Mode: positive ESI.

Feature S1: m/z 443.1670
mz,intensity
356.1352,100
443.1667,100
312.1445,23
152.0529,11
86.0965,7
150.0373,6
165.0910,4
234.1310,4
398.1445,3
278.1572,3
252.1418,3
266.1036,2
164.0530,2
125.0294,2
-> Formula candidates: C20H31N2O5S2+ (score 0.55, explains 100%). If right, neutral C20H30N2O5S2, [M+H]+. Under C20H31N2O5S2+: peaks explained: 356.1352 C17H26NO3S2+, 312.1445 C16H26NOS2+, 165.0910 C10H13O2+, 152.0529 C8H10NS+, 150.0373 C8H8NS+, 86.0965 C5H12N+. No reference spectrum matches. Retention 519 s.

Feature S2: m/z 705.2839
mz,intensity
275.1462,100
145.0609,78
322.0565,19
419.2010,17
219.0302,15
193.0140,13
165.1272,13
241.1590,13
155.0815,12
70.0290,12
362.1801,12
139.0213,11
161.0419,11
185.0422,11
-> Small ions: 155.0815 C7H11N2O2+, 145.0609 C5H9N2O3+, 70.0290 C3H4NO+. No confident formula. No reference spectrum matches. Retention 521 s.

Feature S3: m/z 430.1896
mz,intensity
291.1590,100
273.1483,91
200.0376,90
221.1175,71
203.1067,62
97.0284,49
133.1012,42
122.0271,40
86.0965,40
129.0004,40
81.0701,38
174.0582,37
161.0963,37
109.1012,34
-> Formula candidates: C20H32NO7S+ (score 0.87, explains 100%). If right, neutral C20H31NO7S, [M+H]+. Under C20H32NO7S+: main product ions: 291.1590 C17H23O4+, 273.1483 C17H21O3+, 221.1175 C13H17O3+, 203.1067 C13H15O2+, 200.0376 C8H10NO3S+, 174.0582 C7H12NO2S+, 161.0963 C11H13O+, 133.1012 C10H13+, 129.0004 C5H5O2S+, 122.0271 C3H8NO2S+, 109.1012 C8H13+, 97.0284 C5H5O2+, 86.0965 C5H12N+, 81.0701 C6H9+. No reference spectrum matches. Retention 523 s.

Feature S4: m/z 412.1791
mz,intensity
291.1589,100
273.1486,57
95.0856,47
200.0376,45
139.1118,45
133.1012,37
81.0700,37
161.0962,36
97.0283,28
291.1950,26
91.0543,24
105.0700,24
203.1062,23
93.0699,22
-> Tentative composition C20H30NO6S+. Estimated probability 0.70. Retention 524 s.
Peak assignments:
81.0700: C6H9+
91.0543: C7H7+
93.0699: C7H9+
95.0856: C7H11+
97.0283: C5H5O2+
105.0700: C8H9+
133.1012: C10H13+
139.1118: C9H15O+
161.0962: C11H13O+
200.0376: C8H10NO3S+
203.1062: C13H15O2+
273.1486: C17H21O3+ (loss of C3H9NO3S)
291.1589: C17H23O4+ (loss of C3H7NO2S)
291.1950: C18H27O3+ (loss of C2H3NO3S)

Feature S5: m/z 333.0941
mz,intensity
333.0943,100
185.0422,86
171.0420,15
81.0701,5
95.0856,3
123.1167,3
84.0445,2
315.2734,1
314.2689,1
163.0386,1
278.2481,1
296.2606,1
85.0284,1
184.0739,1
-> Tentatively 1-O-trans-cinnamoyl-beta-D-glucopyranose, O=C(C=Cc1ccccc1)OC1OC(CO)C(O)C(O)C1O or a related isomer (C15H18O7, [M+Na]+). Estimated probability 0.56. Retention 527 s.
Peak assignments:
81.0701: C6H9+
171.0420: C9H8NaO2+ (loss of C6H10O5)
185.0422: C6H10NaO5+ (loss of C9H8O2)
333.0943: C15H18NaO7+ (precursor)
Chance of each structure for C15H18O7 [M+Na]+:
1-O-trans-cinnamoyl-beta-D-glucopyranose, O=C(C=Cc1ccccc1)OC1OC(CO)C(O)C(O)C1O (0.56)
none of these (0.44)

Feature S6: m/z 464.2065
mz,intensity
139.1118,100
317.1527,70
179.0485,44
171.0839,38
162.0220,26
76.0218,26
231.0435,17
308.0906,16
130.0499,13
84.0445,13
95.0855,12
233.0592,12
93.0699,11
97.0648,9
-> Likely 4-hydroxynonenal glutathione, CCCCCC(O)C(CC=O)SCC(NC(=O)CCC(N)C(=O)O)C(=O)NCC(=O)O or a close isomer (C19H33N3O8S, [M+H]+). Estimated probability 0.85. Retention 529 s.
Peak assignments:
76.0218: C2H6NS+
84.0445: C4H6NO+
93.0699: C7H9+
95.0855: C7H11+
97.0648: C6H9O+
130.0499: C5H8NO3+
139.1118: C9H15O+
162.0220: C5H8NO3S+
171.0839: C9H15OS+
308.0906: C10H18N3O6S+ (loss of C9H16O2)
317.1527: C14H25N2O4S+ (loss of C5H9NO4)
Chance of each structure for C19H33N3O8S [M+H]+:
GSHNA, CCCCCC1OC(O)CC1SCC(NC(=O)CCC(N)C(=O)O)C(=O)NCC(=O)O (0.26)
4-hydroxynonenal glutathione, CCCCCC(O)C(CC=O)SCC(NC(=O)CCC(N)C(=O)O)C(=O)NCC(=O)O (0.19)
none of these (0.55)

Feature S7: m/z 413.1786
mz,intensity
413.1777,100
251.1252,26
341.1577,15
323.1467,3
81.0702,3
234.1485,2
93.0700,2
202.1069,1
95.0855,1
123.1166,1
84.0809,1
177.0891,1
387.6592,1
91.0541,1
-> Losses from the precursor: C6H10O5 to 251.1252. Small ions: 95.0855 C7H11+, 93.0700 C7H9+, 81.0702 C6H9+. No confident formula. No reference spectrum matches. Retention 535 s.

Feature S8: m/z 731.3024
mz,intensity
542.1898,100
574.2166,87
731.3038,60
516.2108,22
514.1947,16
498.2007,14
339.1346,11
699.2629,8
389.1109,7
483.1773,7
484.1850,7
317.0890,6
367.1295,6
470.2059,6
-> Formula candidates: C36H47N2O14+ (score 0.17, explains 100%). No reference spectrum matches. Retention 536 s.

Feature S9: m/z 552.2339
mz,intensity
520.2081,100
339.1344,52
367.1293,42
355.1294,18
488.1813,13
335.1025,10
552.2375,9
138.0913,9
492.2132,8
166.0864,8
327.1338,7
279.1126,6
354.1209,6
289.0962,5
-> Likely formula C29H33N3O8 ([M+H]+, ion C29H34N3O8+). Estimated probability 0.76. Retention 537 s.
Peak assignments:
138.0913: C8H12NO+
166.0864: C9H12NO2+
279.1126: C17H15N2O2+
289.0962: C18H13N2O2+
327.1338: C18H19N2O4+
335.1025: C19H15N2O4+
339.1344: C19H19N2O4+
355.1294: C19H19N2O5+ (loss of C10H15NO3)
367.1293: C20H19N2O5+ (loss of C9H15NO3)
488.1813: C27H26N3O6+ (loss of C2H8O2)
492.2132: C27H30N3O6+ (loss of C2H4O2)
520.2081: C28H30N3O7+ (loss of CH4O)
552.2375: C29H34N3O8+ (precursor)

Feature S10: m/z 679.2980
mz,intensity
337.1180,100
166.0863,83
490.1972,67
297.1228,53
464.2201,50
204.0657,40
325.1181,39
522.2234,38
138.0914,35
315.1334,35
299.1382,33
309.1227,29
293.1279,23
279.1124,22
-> [M+H]+ of C35H42N4O10; best candidate, uncertain: Hv-NCC-1, COC(=O)C1C(=O)c2c([nH]c(Cc3[nH]c(C=O)c(C)c3CCO)c2C)C1c1[nH]c(CC2NC(=O)C(C(O)CO)=C2C)c(C)c1CCC(=O)O. Likely class: Tetrapyrroles and derivatives. Estimated probability 0.58. Retention 538 s.
Peak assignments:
138.0914: C8H12NO+
166.0863: C9H12NO2+
204.0657: C11H10NO3+
279.1124: C17H15N2O2+
293.1279: C18H17N2O2+
297.1228: C17H17N2O3+
299.1382: C17H19N2O3+
309.1227: C18H17N2O3+
315.1334: C17H19N2O4+
325.1181: C18H17N2O4+
337.1180: C19H17N2O4+
490.1972: C27H28N3O6+ (loss of C8H15NO4)
522.2234: C28H32N3O7+ (loss of C7H11NO3)
Chance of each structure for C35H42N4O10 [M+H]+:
Hv-NCC-1, COC(=O)C1C(=O)c2c([nH]c(Cc3[nH]c(C=O)c(C)c3CCO)c2C)C1c1[nH]c(CC2NC(=O)C(C(O)CO)=C2C)c(C)c1CCC(=O)O (0.58)
none of these (0.42)

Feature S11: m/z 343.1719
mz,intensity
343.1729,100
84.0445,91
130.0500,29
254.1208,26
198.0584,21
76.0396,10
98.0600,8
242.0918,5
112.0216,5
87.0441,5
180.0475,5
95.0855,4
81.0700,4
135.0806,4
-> Small ions: 130.0500 C5H8NO3+, 98.0600 C5H8NO+, 87.0441 C4H7O2+, 84.0445 C4H6NO+, 76.0396 C2H6NO2+. Commonly read as 84.0445 (glutamate or glutamine fragment), though other structures fit. No confident formula. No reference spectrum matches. Retention 541 s.

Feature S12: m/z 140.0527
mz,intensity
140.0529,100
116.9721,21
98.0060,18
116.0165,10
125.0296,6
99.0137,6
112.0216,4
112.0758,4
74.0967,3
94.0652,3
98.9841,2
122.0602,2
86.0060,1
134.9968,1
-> Tentative composition C7H10NS+. Retention 542 s.

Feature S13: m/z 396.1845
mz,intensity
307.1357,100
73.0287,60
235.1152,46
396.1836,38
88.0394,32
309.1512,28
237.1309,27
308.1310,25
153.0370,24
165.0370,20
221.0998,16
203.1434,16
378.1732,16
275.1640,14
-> Tentatively latrunculin B, CC1=CC(=O)OC2CC(CCC(C)C=CCC1)OC(O)(C1CSC(=O)N1)C2 or a related isomer (C20H29NO5S, [M+H]+). A better scan would help confirm this. Estimated probability 0.53. Retention 544 s.
Peak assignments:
73.0287: C3H5O2+
88.0394: C3H6NO2+
153.0370: C8H9OS+
165.0370: C9H9OS+
203.1434: C14H19O+ (loss of C6H11NO4S)
221.0998: C13H17OS+ (loss of C7H13NO4)
235.1152: C14H19OS+ (loss of C6H11NO4)
237.1309: C14H21OS+ (loss of C6H9NO4)
275.1640: C17H23O3+ (loss of C3H7NO2S)
307.1357: C17H23O3S+ (loss of C3H7NO2)
308.1310: C16H22NO3S+ (loss of C4H8O2)
309.1512: C17H25O3S+ (loss of C3H5NO2)
378.1732: C20H28NO4S+ (loss of H2O)
396.1836: C20H30NO5S+ (precursor)
Chance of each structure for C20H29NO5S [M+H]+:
latrunculin B, CC1=CC(=O)OC2CC(CCC(C)C=CCC1)OC(O)(C1CSC(=O)N1)C2 (0.32)
none of these (0.68)

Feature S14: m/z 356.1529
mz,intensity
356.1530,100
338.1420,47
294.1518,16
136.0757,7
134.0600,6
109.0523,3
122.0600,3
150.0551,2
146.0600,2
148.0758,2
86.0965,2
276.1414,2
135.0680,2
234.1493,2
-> Losses from the precursor: H2O to 338.1420. Formula candidates: C17H26NO5S+ (score 0.88, explains 97%). If right, neutral C17H25NO5S, [M+H]+. Under C17H26NO5S+: fragments: 338.1420 C17H24NO4S+, 294.1518 C16H24NO2S+, 276.1414 C16H22NOS+, 150.0551 C8H8NO2+, 148.0758 C9H10NO+, 146.0600 C9H8NO+, 136.0757 C8H10NO+, 134.0600 C8H8NO+, 122.0600 C7H8NO+, 86.0965 C5H12N+. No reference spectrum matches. Retention 547 s.

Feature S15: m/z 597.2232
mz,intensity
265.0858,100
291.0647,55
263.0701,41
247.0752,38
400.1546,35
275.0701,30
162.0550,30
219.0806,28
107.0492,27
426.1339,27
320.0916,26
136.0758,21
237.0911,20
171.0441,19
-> Small ions: 136.0758 C8H10NO+, 107.0492 C7H7O+. Commonly read as 136.0758 (tyrosine immonium), though other structures fit. Formula candidates: C34H33N2O8+ (score 0.21, explains 100%). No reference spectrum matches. Retention 549 s.

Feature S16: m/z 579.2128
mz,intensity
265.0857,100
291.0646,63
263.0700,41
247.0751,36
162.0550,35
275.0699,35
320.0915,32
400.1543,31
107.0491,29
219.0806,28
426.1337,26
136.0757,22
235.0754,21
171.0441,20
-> Formula candidates: C34H31N2O7+ (score 0.53, explains 100%). If right, neutral C34H30N2O7, [M+H]+. Under C34H31N2O7+: assigned ions: 426.1337 C26H20NO5+, 400.1543 C25H22NO4+, 320.0915 C19H14NO4+, 291.0646 C18H11O4+, 275.0699 C18H11O3+, 265.0857 C17H13O3+, 263.0700 C17H11O3+, 247.0751 C17H11O2+, 235.0754 C16H11O2+, 219.0806 C16H11O+, 171.0441 C11H7O2+, 162.0550 C9H8NO2+, 136.0757 C8H10NO+, 107.0491 C7H7O+. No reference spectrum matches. Retention 550 s.

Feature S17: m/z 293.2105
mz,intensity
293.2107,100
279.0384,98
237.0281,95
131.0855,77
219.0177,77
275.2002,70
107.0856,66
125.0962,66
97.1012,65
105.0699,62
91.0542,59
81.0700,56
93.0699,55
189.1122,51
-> Composition C18H29O3+; not identified further. Estimated probability 0.98. Retention 554 s.
Peak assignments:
81.0700: C6H9+
91.0542: C7H7+
93.0699: C7H9+
97.1012: C7H13+ (loss of C11H16O3)
105.0699: C8H9+ (loss of C10H20O3)
107.0856: C8H11+ (loss of C10H18O3)
125.0962: C8H13O+ (loss of C10H16O2)
131.0855: C10H11+ (loss of C8H18O3)
275.2002: C18H27O2+ (loss of H2O)
293.2107: C18H29O3+ (precursor)

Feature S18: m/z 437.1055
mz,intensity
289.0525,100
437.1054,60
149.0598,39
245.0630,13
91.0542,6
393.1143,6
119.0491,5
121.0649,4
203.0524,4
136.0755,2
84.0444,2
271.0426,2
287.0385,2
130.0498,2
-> Tentative composition C18H22NaO11+. A better scan would help confirm this. Estimated probability 0.73. Retention 561 s.
Peak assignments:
91.0542: C7H7+
119.0491: C8H7O+
121.0649: C8H9O+
149.0598: C9H9O2+
245.0630: C8H14NaO7+ (loss of C10H8O4)
289.0525: C9H14NaO9+ (loss of C9H8O2)
393.1143: C17H22NaO9+ (loss of CO2)
437.1054: C18H22NaO11+ (precursor)

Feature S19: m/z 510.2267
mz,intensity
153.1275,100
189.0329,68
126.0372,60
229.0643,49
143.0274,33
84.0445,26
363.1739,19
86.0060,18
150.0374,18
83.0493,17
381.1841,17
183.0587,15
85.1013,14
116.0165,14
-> Losses from the precursor: C5H7NO3 to 381.1841. Small ions: 153.1275 C10H17O+, 85.1013 C6H13+, 84.0445 C4H6NO+, 83.0493 C5H7O+. Commonly read as 84.0445 (glutamate or glutamine fragment), though other structures fit. Formula candidates: C24H36N3O7S+ (score 0.32, explains 100%). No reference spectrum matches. Retention 563 s.

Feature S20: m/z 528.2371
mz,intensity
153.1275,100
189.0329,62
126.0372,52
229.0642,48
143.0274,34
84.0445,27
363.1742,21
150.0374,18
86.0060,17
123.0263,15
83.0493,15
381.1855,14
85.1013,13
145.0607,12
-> Small ions: 153.1275 C10H17O+, 145.0607 C5H9N2O3+, 85.1013 C6H13+, 84.0445 C4H6NO+, 83.0493 C5H7O+. Commonly read as 84.0445 (glutamate or glutamine fragment), though other structures fit. Formula candidates: C24H38N3O8S+ (score 0.28, explains 100%). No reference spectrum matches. Retention 563 s.

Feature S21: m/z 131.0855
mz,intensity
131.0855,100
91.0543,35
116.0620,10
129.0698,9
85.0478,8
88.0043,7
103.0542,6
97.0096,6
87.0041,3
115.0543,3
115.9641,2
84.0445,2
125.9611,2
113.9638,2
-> Likely formula C10H12O ([M+H-H2O]+, ion C10H11+). A better scan would help confirm this. Estimated probability 0.72. Retention 564 s.
Peak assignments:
91.0543: C7H7+ (loss of C3H4)
103.0542: C8H7+ (loss of C2H4)
115.0543: C9H7+ (loss of CH4)
116.0620: C9H8+•
131.0855: C10H11+ (precursor)
Chance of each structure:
Dialin, C1=Cc2ccccc2CC1 as [M+H]+ (0.06)
1,2,3,4-tetrahydronaphthalen-1-ol, OC1CCCc2ccccc21 as [M+H-H2O]+ (0.05)
none of these (0.89)

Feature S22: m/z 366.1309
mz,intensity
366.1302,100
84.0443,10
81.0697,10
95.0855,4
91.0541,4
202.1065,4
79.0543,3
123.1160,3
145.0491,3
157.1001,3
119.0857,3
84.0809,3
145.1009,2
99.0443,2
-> [M+Na]+ of C19H21NO5; best candidate, uncertain: n-feruloyl-3-methoxytyramine, COc1cc(C=CC(=O)NCCc2ccc(O)c(OC)c2)ccc1O. Likely class: Cinnamic acids and derivatives. This ion alone may not settle the call. Estimated probability 0.65. Retention 566 s.
Peak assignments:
79.0543: C6H7+
81.0697: C6H9+
84.0443: C4H6NO+
84.0809: C5H10N+
91.0541: C7H7+
95.0855: C7H11+
99.0443: C5H7O2+
119.0857: C9H11+
123.1160: C9H15+
145.0491: C6H9O4+
145.1009: C11H13+
202.1065: C9H16NO4+ (loss of C10H5NaO)
366.1302: C19H21NNaO5+ (precursor)

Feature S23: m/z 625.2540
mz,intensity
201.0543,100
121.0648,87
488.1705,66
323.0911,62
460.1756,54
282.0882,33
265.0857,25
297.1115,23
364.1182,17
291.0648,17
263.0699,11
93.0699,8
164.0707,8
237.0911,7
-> Tentatively Cannabisin D, COc1cc(C2c3cc(O)c(OC)cc3C=C(C(=O)NCCc3ccc(O)cc3)C2C(=O)NCCc2ccc(O)cc2)ccc1O or a related isomer (C36H36N2O8, [M+H]+). Estimated probability 0.52. Retention 566 s.
Peak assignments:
93.0699: C7H9+
121.0648: C8H9O+
164.0707: C9H10NO2+
201.0543: C12H9O3+
237.0911: C16H13O2+
263.0699: C17H11O3+
265.0857: C17H13O3+
282.0882: C17H14O4+•
291.0648: C18H11O4+
297.1115: C18H17O4+
323.0911: C19H15O5+
364.1182: C21H18NO5+
460.1756: C27H26NO6+ (loss of C9H11NO2)
488.1705: C28H26NO7+ (loss of C8H11NO)
Chance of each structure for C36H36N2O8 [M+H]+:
Cannabisin D, COc1cc(C2c3cc(O)c(OC)cc3C=C(C(=O)NCCc3ccc(O)cc3)C2C(=O)NCCc2ccc(O)cc2)ccc1O (0.32)
COc1cc(C2c3cc(O)c(OC)cc3C(=CC(=O)NCCc3ccc(O)cc3)C2C(=O)NCCc2ccc(O)cc2)ccc1O (0.08)
Grossamide or its isomer, COc1cc(C2Oc3c(OC)cc(C=CC(=O)NCCc4ccc(O)cc4)cc3C2C(=O)NCCc2ccc(O)cc2)ccc1O (0.06)
Heliotropamide, COc1cc(C=C2C(=O)N(CCc3ccc(O)cc3)C(c3ccc(O)c(OC)c3)C2C(=O)NCCc2ccc(O)cc2)ccc1O (0.03)
COc1cc(C=C(C(=O)NCCc2ccc(O)cc2)C(=Cc2ccc(O)c(OC)c2)C(=O)NCCc2ccc(O)cc2)ccc1O (0.03)
none of these (0.48)

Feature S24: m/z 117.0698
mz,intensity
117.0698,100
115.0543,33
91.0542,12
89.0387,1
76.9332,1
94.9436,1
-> Composition C9H9+; not identified further. Retention 567 s.

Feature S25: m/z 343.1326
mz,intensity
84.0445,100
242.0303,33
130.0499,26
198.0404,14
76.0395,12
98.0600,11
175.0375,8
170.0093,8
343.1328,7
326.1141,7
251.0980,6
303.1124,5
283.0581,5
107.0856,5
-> Small ions: 170.0093 C6H4NO5+, 130.0499 C5H8NO3+, 107.0856 C8H11+, 98.0600 C5H8NO+, 84.0445 C4H6NO+, 76.0395 C2H6NO2+. Commonly read as 84.0445 (glutamate or glutamine fragment), though other structures fit. No confident formula. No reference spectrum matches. Retention 567 s.

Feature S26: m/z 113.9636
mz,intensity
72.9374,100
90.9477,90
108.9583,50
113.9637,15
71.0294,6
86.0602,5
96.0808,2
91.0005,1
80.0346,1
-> Likely iron adduct ion: FeC2H4NO+. Estimated probability 0.97. Retention 568 s.

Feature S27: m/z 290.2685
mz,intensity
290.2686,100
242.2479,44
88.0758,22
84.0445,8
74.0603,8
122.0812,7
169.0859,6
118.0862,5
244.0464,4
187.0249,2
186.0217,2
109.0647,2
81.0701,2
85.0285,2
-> Tentative composition C16H36NO3+. Estimated probability 0.78. Retention 570 s.
Peak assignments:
74.0603: C3H8NO+
81.0701: C6H9+
84.0445: C4H6NO+
85.0285: C4H5O2+
88.0758: C4H10NO+
109.0647: C7H9O+ (loss of C9H27NO2)
118.0862: C5H12NO2+ (loss of C11H24O)
122.0812: C4H12NO3+ (loss of C12H24)
242.2479: C15H32NO+ (loss of CH4O2)
290.2686: C16H36NO3+ (precursor)

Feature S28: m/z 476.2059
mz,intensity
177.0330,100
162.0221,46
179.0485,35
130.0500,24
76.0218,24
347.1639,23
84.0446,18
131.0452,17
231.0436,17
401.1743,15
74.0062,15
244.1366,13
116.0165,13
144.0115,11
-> Likely formula C20H33N3O8S ([M+H]+, ion C20H34N3O8S+). Estimated probability 0.80. Retention 570 s.
Peak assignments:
74.0062: C2H4NS+
76.0218: C2H6NS+
84.0446: C4H6NO+
116.0165: C4H6NOS+
130.0500: C5H8NO3+
131.0452: C4H7N2O3+
144.0115: C5H6NO2S+
162.0221: C5H8NO3S+
244.1366: C12H22NO2S+
347.1639: C15H27N2O5S+ (loss of C5H7NO3)
401.1743: C18H29N2O6S+ (loss of C2H5NO2)
Chance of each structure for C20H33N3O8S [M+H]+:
CCCCCCC1OC(=O)CC1SCC(NC(=O)CCC(N)C(=O)O)C(=O)NCC(=O)O (in silico) (0.09)
CCCCCC=CC(CC(=O)O)SCC(NC(=O)CCC(N)C(=O)O)C(=O)NCC(=O)O (in silico) (0.04)
none of these (0.87)

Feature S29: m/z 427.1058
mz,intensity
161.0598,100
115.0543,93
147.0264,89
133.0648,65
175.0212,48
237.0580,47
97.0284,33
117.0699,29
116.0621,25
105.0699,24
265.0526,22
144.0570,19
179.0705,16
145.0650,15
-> Losses from the precursor: C6H10O5 to 265.0526. Formula candidates: C19H23O9S+ (score 0.88, explains 100%). Under C19H23O9S+: fragments: 265.0526 C13H13O4S+, 237.0580 C12H13O3S+, 179.0705 C10H11O3+, 175.0212 C10H7OS+, 161.0598 C10H9O2+, 147.0264 C9H7S+, 145.0650 C10H9O+, 133.0648 C9H9O+, 117.0699 C9H9+, 115.0543 C9H7+, 105.0699 C8H9+, 97.0284 C5H5O2+. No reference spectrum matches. Retention 575 s.

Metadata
Species: Solanum lycopersicum
MS platform: Q Exactive
Method: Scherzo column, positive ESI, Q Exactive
Material: Mesocarp
Extract: methanol-water (1:1)
Study: Tomato Endophyte Positive Mode
Tags: Tomato, Endophyte
